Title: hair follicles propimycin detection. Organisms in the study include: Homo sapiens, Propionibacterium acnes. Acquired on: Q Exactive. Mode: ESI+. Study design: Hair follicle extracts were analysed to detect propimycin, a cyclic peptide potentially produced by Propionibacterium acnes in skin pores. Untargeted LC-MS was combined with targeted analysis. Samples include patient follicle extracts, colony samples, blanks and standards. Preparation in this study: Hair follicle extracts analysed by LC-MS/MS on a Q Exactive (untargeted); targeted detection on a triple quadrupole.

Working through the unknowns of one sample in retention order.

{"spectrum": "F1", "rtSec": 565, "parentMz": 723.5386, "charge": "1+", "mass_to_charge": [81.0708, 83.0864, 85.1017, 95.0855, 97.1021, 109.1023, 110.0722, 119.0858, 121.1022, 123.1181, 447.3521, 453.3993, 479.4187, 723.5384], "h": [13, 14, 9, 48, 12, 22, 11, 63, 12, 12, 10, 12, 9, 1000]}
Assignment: Small ions: 119.0858 C9H11+, 95.0855 C7H11+, 85.1017 C6H13+, 83.0864 C6H11+. No confident formula. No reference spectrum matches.

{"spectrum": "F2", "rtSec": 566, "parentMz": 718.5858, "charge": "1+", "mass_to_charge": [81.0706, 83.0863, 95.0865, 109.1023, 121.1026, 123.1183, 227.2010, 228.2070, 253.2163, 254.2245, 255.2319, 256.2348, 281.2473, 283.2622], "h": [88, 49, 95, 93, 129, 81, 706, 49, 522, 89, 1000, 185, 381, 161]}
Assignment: Small ions: 81.0706 C6H9+. Tentative formulas, best first: C39H81N3O6P+ (75% of fragment height). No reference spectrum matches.

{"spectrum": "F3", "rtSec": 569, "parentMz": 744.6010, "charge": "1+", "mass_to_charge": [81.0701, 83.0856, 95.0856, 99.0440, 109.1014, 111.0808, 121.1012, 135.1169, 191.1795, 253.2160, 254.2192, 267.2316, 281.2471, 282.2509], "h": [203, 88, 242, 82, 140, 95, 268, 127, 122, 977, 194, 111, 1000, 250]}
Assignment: Small ions: 111.0808 C7H11O+, 109.1014 C8H13+, 99.0440 C5H7O2+, 95.0856 C7H11+, 83.0856 C6H11+, 81.0701 C6H9+. No confident formula. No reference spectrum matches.

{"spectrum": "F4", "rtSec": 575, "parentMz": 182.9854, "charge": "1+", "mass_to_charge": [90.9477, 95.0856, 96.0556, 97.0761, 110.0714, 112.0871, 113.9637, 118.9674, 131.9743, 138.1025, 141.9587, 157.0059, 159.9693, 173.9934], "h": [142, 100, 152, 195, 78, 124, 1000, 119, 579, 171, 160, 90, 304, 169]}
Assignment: Likely inorganic or metal-containing ion.

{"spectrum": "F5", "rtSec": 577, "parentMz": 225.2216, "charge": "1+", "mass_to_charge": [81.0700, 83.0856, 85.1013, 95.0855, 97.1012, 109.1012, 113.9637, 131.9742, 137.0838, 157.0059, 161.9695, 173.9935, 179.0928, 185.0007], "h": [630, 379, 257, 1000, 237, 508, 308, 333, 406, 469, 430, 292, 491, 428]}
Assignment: Tentative composition C15H29O+. Some main peaks are unassigned, so the spectrum may be mixed.

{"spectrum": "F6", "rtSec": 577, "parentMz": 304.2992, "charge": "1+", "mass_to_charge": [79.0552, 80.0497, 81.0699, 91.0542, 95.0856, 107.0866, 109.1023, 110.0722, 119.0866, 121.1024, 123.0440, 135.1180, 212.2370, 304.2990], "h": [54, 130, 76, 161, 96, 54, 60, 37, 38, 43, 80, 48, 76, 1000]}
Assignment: Likely Cetylpyridinium, CCCCCCCCCCCCCCCC[n+]1ccccc1 or a close isomer (C21H38N, [M]+). Likely class: Pyridines and derivatives. A better scan would help confirm this.
Assigned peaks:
- 79.0552 C6H7+
- 80.0497 C5H6N+
- 81.0699 C6H9+
- 91.0542 C7H7+
- 95.0856 C7H11+
- 119.0866 C9H11+ loss of C12H27N
- 212.2370 C14H30N+ loss of C7H8
- 304.2990 C21H38N+ (precursor)
Structure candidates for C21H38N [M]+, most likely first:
- Cetylpyridinium, CCCCCCCCCCCCCCCC[n+]1ccccc1: 0.82
- something else: 0.18

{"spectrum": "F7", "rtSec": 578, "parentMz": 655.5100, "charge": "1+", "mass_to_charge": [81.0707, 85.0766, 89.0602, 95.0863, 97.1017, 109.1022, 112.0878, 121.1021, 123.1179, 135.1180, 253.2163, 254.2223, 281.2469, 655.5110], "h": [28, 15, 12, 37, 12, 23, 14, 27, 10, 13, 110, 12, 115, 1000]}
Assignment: Small ions: 97.1017 C7H13+, 95.0863 C7H11+, 89.0602 C4H9O2+, 85.0766 C4H9N2+. No confident formula. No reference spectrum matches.

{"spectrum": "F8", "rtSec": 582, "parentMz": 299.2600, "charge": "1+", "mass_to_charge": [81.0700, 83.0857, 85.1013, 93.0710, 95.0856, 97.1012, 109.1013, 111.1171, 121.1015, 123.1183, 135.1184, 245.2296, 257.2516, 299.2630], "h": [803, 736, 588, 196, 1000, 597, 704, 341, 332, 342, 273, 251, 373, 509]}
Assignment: Small ions: 111.1171 C8H15+, 109.1013 C8H13+, 97.1012 C7H13+, 95.0856 C7H11+, 85.1013 C6H13+, 83.0857 C6H11+, 81.0700 C6H9+. No confident formula. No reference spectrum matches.

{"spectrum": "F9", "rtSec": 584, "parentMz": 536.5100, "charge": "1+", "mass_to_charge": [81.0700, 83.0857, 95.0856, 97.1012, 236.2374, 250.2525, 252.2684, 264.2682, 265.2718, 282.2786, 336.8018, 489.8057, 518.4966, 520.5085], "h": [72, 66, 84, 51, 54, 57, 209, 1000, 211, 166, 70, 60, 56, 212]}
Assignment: Small ions: 97.1012 C7H13+, 95.0856 C7H11+, 83.0857 C6H11+, 81.0700 C6H9+. No confident formula. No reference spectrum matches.

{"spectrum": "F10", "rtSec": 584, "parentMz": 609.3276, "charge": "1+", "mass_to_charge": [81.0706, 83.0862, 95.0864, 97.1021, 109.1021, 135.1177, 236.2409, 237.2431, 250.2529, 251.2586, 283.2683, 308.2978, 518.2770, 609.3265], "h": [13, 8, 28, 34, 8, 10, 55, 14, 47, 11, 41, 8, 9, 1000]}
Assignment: Small ions: 83.0862 C6H11+, 81.0706 C6H9+. No confident formula. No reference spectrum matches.

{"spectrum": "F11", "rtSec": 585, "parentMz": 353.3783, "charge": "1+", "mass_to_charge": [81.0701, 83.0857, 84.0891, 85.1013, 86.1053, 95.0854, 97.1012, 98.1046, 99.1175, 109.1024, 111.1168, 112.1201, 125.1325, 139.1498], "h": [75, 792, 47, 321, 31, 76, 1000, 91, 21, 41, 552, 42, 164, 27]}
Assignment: C24H49O+; most likely C24H48O as [M+H]+. No structure assigned. Likely class: Fatty Acyls.
Assigned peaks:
- 81.0701 C6H9+
- 83.0857 C6H11+
- 85.1013 C6H13+
- 95.0854 C7H11+
- 97.1012 C7H13+
- 111.1168 C8H15+
- 125.1325 C9H17+

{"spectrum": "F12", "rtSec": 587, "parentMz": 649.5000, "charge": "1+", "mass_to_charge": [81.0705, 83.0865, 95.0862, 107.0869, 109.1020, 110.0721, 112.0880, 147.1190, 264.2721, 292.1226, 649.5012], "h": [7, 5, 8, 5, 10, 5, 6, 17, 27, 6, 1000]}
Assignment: Small ions: 109.1020 C8H13+, 95.0862 C7H11+, 81.0705 C6H9+. No confident formula. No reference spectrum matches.

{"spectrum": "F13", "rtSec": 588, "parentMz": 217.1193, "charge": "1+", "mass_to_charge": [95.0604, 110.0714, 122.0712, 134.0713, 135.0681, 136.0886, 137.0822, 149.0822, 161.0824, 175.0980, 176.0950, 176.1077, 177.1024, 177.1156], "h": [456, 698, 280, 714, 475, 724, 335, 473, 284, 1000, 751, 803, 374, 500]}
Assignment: Small ions: 149.0822 C7H9N4+, 137.0822 C6H9N4+, 134.0713 C7H8N3+, 122.0712 C6H8N3+, 110.0714 C5H8N3+, 95.0604 C5H7N2+. Possible markers: 110.0714 (histidine immonium). No confident formula. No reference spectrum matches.

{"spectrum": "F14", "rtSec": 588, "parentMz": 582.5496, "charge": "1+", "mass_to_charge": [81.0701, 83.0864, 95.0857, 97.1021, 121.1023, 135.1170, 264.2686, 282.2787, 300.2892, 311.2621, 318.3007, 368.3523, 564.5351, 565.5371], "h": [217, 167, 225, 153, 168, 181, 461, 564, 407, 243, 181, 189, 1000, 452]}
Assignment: Tentatively the lipid Cer 36:1;O3 (C36H71NO4, [M+H]+).
Assigned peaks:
- 81.0701 C6H9+
- 83.0864 C6H11+
- 95.0857 C7H11+
- 97.1021 C7H13+
- 264.2686 C18H34N+
- 282.2787 C18H36NO+
- 300.2892 C18H38NO2+
- 318.3007 C18H40NO3+
- 368.3523 C23H46NO2+
- 564.5351 C36H70NO3+ loss of H2O

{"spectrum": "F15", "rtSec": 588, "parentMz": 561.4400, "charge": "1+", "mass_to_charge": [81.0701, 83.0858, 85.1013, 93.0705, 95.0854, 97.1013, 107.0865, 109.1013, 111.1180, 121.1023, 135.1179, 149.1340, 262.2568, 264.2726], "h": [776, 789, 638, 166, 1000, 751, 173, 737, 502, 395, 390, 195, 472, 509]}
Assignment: Small ions: 109.1013 C8H13+, 97.1013 C7H13+, 95.0854 C7H11+, 93.0705 C7H9+, 85.1013 C6H13+, 83.0858 C6H11+, 81.0701 C6H9+. No confident formula. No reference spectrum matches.

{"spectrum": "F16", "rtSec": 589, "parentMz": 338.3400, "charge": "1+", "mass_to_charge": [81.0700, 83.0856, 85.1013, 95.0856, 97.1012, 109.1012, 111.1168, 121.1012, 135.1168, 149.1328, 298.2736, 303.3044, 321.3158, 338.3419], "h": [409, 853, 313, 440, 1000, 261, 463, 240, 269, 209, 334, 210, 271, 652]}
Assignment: C22H44NO+; most likely C22H43NO as [M+H]+. No structure assigned. Likely class: Fatty Acyls.
Assigned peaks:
- 81.0700 C6H9+
- 83.0856 C6H11+
- 85.1013 C6H13+
- 95.0856 C7H11+
- 97.1012 C7H13+
- 109.1012 C8H13+
- 111.1168 C8H15+
- 149.1328 C11H17+ loss of C11H27NO
- 303.3044 C22H39+ loss of H2O + NH3
- 321.3158 C22H41O+ loss of NH3
- 338.3419 C22H44NO+ (precursor)

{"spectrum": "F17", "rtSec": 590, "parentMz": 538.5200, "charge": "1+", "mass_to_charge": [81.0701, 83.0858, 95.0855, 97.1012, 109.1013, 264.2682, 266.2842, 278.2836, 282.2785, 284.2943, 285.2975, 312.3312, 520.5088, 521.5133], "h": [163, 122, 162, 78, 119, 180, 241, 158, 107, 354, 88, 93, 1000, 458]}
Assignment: C34H68NO3+; most likely C34H67NO3 as [M+H]+. No structure assigned. Likely class: Sphingolipids.
Assigned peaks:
- 81.0701 C6H9+
- 83.0858 C6H11+
- 95.0855 C7H11+
- 97.1012 C7H13+
- 109.1013 C8H13+
- 264.2682 C18H34N+
- 266.2842 C18H36N+
- 278.2836 C19H36N+
- 282.2785 C18H36NO+
- 284.2943 C18H38NO+
- 520.5088 C34H66NO2+ loss of H2O

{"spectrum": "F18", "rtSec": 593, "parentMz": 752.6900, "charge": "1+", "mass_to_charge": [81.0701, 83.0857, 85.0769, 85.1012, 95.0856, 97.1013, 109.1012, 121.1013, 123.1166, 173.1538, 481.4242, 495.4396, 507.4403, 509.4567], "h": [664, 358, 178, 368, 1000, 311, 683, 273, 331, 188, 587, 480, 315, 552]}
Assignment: Small ions: 173.1538 C10H21O2+, 109.1012 C8H13+, 97.1013 C7H13+, 95.0856 C7H11+, 85.1012 C6H13+, 83.0857 C6H11+, 81.0701 C6H9+. No confident formula. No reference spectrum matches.

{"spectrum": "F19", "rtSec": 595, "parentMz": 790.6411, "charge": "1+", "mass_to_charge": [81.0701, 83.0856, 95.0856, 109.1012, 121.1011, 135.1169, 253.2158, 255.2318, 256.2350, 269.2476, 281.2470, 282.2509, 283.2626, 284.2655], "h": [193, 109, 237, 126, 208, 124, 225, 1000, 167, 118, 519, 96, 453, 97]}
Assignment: C44H88NO10+; most likely C44H84O10 as [M+NH4]+. No structure assigned.
Assigned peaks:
- 81.0701 C6H9+
- 83.0856 C6H11+
- 95.0856 C7H11+
- 109.1012 C8H13+
- 253.2158 C16H29O2+
- 255.2318 C16H31O2+
- 269.2476 C17H33O2+
- 281.2470 C18H33O2+
- 283.2626 C18H35O2+

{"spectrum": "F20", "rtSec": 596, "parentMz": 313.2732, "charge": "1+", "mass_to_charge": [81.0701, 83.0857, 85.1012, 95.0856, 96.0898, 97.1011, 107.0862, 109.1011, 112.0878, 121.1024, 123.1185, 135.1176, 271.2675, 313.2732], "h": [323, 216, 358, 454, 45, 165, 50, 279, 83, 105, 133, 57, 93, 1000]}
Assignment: Probably MG 16:0, C19H38O4, as [M+H-H2O]+.
Assigned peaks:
- 81.0701 C6H9+
- 83.0857 C6H11+
- 85.1012 C6H13+
- 95.0856 C7H11+
- 97.1011 C7H13+
- 107.0862 C8H11+
- 109.1011 C8H13+
- 313.2732 C19H37O3+ (precursor)

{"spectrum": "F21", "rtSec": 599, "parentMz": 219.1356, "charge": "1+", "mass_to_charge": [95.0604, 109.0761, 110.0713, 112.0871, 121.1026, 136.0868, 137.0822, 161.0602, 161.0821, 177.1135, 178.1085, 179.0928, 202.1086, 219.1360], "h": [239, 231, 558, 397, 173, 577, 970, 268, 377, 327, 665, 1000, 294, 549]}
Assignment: The ion is C10H15N6+.
Assigned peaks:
- 95.0604 C5H7N2+ loss of C5H8N4
- 109.0761 C6H9N2+ loss of C4H6N4
- 110.0713 C5H8N3+ loss of C5H7N3
- 112.0871 C5H10N3+ loss of C5H5N3
- 136.0868 C7H10N3+ loss of C3H5N3
- 137.0822 C6H9N4+ loss of C4H6N2
- 161.0821 C8H9N4+ loss of C2H6N2
- 178.1085 C8H12N5+ loss of C2H3N
- 202.1086 C10H12N5+ loss of NH3
- 219.1360 C10H15N6+ (precursor)

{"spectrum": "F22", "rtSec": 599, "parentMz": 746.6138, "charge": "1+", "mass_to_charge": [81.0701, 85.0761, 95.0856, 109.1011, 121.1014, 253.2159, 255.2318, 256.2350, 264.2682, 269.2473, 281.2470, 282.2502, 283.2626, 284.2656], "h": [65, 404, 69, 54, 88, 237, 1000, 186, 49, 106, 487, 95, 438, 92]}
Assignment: Small ions: 109.1011 C8H13+, 95.0856 C7H11+, 85.0761 C4H9N2+, 81.0701 C6H9+. No confident formula. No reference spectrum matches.

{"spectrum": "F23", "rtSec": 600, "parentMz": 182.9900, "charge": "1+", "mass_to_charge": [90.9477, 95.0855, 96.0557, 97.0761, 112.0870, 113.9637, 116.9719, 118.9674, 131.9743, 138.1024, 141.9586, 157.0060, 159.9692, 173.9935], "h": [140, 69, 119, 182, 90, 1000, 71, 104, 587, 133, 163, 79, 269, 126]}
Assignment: Probably not a sample metabolite as such: iron adduct ion, FeC10H7+.
